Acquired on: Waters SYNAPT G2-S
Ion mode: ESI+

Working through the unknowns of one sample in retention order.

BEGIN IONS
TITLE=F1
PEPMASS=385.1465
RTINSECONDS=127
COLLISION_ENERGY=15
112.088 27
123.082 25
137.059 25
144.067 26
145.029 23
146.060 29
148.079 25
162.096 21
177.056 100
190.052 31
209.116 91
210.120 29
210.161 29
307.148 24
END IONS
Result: Ion formula C16H26NaO9+; adduct and structure open. A better scan would help confirm this. Some main peaks are unassigned, so the spectrum may be mixed.

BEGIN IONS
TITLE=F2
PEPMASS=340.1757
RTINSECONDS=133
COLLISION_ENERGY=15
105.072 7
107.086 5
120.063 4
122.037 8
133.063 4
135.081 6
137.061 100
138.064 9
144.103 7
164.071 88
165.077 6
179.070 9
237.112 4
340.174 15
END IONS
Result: Likely formula C17H25NO6 ([M+H]+, ion C17H26NO6+).
Candidates for C17H25NO6 [M+H]+, with the chance of each: COc1cc(CCC(=O)OC(CC(=O)[O-])C[N+](C)(C)C)ccc1O (in silico): 0.15; none of these: 0.85
Fragment ions: m/z 107.086 C8H11+; m/z 135.081 C9H11O+; m/z 137.061 C8H9O2+; m/z 144.103 C7H14NO2+; m/z 164.071 C9H10NO2+; m/z 179.070 C10H11O3+; m/z 237.112 C13H17O4+; m/z 340.174 C17H26NO6+ (precursor)

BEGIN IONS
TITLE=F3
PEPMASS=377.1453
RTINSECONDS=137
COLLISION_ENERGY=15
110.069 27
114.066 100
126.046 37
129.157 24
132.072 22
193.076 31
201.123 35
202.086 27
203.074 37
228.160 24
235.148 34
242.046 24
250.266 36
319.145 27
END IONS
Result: Tentatively Riboflavin, Cc1cc2nc3c(=O)[nH]c(=O)nc-3n(CC(O)C(O)C(O)CO)c2cc1C (C17H20N4O6, [M+H]+). Likely class: Pteridines and derivatives. A better scan would help confirm this.
Candidates for C17H20N4O6 [M+H]+, with the chance of each: Riboflavin, Cc1cc2nc3c(=O)[nH]c(=O)nc-3n(CC(O)C(O)C(O)CO)c2cc1C: 0.58; Cc1cc2nc(-c3nnco3)c(=O)n(CC(O)C(O)C(O)CO)c2cc1C: 0.11; Cc1cc2nc3[nH]c(=O)n(CC(O)C(O)C(O)CO)c(=O)c3nc2cc1C: 0.07; none of these: 0.24
Fragment ions: m/z 114.066 C4H8N3O+; m/z 193.076 C13H9N2+; m/z 201.123 C9H17N2O3+; m/z 202.086 C12H12NO2+; m/z 242.046 C13H8NO4+

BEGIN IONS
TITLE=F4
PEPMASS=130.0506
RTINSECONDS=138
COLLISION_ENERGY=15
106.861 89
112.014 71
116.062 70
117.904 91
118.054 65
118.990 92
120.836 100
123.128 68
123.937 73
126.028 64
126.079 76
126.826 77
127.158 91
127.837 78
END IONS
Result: Best ion formula, uncertain: C5H8NO3+. Possibly formed in the source. Some main peaks are unassigned, so the spectrum may be mixed.

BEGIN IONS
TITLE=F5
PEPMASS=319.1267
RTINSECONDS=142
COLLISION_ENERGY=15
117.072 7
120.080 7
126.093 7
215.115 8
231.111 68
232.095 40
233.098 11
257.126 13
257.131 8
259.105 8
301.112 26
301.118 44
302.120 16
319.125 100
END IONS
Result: Likely formula C14H20N2O5 ([M+Na]+, ion C14H20N2NaO5+). A better scan would help confirm this.
Candidates for C14H20N2O5 [M+Na]+, with the chance of each: CC(=O)NC(CCCCn1c(C=O)ccc1CO)C(=O)O (in silico): 0.16; CC=CC1CC(C(=O)O)N2C(=O)CC(O)C(NC(C)=O)C12: 0.05; none of these: 0.79
Fragment ions: m/z 120.080 C8H10N+; m/z 126.093 C7H12NO+; m/z 215.115 C11H16N2NaO+; m/z 231.111 C11H16N2NaO2+; m/z 257.126 C13H18N2NaO2+; m/z 259.105 C12H16N2NaO3+; m/z 301.118 C14H18N2NaO4+; m/z 319.125 C14H20N2NaO5+ (precursor)

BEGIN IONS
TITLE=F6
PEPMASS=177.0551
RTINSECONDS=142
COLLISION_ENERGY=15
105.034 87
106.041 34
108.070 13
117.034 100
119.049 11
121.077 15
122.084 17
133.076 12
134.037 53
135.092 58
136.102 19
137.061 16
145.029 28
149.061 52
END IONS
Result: Best ion formula, uncertain: C10H9O3+.
Fragment ions: m/z 105.034 C7H5O+; m/z 117.034 C8H5O+; m/z 119.049 C8H7O+; m/z 145.029 C9H5O2+; m/z 149.061 C9H9O2+

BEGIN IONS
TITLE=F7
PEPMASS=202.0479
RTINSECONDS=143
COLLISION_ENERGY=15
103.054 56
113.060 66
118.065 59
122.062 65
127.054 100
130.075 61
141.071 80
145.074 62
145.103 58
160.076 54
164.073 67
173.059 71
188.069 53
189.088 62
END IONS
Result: Best ion formula, uncertain: C9H9NNaO3+. This ion alone may not settle the call. Some main peaks are unassigned, so the spectrum may be mixed.

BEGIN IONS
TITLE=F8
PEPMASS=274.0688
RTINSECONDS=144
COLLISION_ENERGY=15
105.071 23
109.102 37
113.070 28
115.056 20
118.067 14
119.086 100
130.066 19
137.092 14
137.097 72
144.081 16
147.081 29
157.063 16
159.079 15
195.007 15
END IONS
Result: Low-mass fragments fit 130.066 C9H8N+, 119.086 C9H11+. Tentative formulas, best first: C12H13NNaO5+ (74% of fragment height). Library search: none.

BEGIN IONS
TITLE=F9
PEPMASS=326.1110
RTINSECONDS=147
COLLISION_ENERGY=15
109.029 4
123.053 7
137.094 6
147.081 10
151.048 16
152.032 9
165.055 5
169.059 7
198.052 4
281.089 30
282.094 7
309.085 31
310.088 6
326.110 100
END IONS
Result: Tentatively indol-3-ylacetylglutamine, NC(=O)CCC(NC(=O)Cc1c[nH]c2ccccc12)C(=O)O (C15H17N3O4, [M+Na]+). Likely class: Carboxylic acids and derivatives.
Candidates for C15H17N3O4 [M+Na]+, with the chance of each: indol-3-ylacetylglutamine, NC(=O)CCC(NC(=O)Cc1c[nH]c2ccccc12)C(=O)O: 0.70; NC(=O)CCC(NC(=O)Cc1cc2ccccc2[nH]1)C(=O)O: 0.04; none of these: 0.26
Fragment ions: m/z 109.029 C6H5O2+; m/z 123.053 C4H8N2NaO+; m/z 147.081 C10H11O+; m/z 151.048 C5H8N2NaO2+; m/z 152.032 C5H7NNaO3+; m/z 165.055 C9H9O3+; m/z 281.089 C14H14N2NaO3+; m/z 309.085 C15H14N2NaO4+; m/z 326.110 C15H17N3NaO4+ (precursor)

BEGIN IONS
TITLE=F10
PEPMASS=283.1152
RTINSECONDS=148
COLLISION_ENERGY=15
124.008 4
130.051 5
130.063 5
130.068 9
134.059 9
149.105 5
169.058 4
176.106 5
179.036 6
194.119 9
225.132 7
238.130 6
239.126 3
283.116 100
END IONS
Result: Neutral losses: CO2 to 239.126. No formula scored well. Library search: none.

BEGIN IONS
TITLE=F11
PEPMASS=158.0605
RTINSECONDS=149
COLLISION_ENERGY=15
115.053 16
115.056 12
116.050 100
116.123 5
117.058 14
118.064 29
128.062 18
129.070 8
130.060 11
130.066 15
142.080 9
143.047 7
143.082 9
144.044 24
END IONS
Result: Best ion formula, uncertain: C10H8NO+.
Candidates for C10H7NO [M+H]+, with the chance of each: 6-oxa-2-azatricyclo[7.3.0.03,7]dodeca-1,3,7,9,11-pentaene, C1=Cc2nc3c(cc2=C1)OCC=3: 0.35; spiro[cyclopropane-2,1'-isoindole]-1-one, O=C1CC12N=Cc1ccccc12: 0.10; C1=C2CC2=NOc2ccccc21: 0.05; spiro[cyclopropane-2,3'-indole]-1-one, O=C1CC12C=Nc1ccccc12: 0.03; none of these: 0.47
Fragment ions: m/z 116.050 C8H6N+; m/z 130.066 C9H8N+; m/z 144.044 C9H6NO+

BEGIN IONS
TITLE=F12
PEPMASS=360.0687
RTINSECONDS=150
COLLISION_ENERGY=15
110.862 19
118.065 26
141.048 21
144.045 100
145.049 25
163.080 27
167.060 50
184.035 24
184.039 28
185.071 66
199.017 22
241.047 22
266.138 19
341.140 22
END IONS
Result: Neutral losses: C6H8O6 to 184.035. Low-mass fragments fit 118.065 C8H8N+. Tentative formulas, best first: C13H18N3O5S2+ (79% of fragment height). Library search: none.

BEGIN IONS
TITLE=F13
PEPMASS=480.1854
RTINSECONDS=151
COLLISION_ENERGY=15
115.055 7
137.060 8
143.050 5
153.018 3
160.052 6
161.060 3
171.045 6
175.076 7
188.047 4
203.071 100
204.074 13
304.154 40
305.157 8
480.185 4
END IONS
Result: Neutral losses: C6H8O6 to 304.154. Low-mass fragments fit 115.055 C9H7+. No formula scored well. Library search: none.

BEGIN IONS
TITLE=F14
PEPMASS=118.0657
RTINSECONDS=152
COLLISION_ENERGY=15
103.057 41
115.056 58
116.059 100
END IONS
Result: Best ion formula, uncertain: C8H8N+. A better scan would help confirm this. Some main peaks are unassigned, so the spectrum may be mixed.

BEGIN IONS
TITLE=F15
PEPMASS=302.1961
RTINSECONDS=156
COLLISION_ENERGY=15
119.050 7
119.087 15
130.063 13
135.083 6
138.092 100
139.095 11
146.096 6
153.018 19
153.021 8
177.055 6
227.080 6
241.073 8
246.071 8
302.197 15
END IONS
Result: Best ion formula, uncertain: C15H28NO5+.
Fragment ions: m/z 119.050 C8H7O+; m/z 138.092 C8H12NO+; m/z 146.096 C10H12N+; m/z 153.018 C7H5O4+; m/z 302.197 C15H28NO5+ (precursor)
